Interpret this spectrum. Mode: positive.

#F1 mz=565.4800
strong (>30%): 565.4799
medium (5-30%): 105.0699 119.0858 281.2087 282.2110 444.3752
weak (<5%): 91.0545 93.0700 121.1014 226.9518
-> By mass alone: 121.1014 C9H13+, 119.0858 C9H11+, 105.0699 C8H9+, 93.0700 C7H9+, 91.0545 C7H7+. Retention 1443 s.

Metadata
Organism or sample type: Pseudo-nitzschia multistriata
Instrument: Bruker Daltonics maXis series
Sample metadata: medium: artificial sea water; material: cell pellet endo-metabolites
Title: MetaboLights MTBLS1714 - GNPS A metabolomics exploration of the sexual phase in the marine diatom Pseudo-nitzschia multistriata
Tags: GNPS Metabolomics MetaboLights
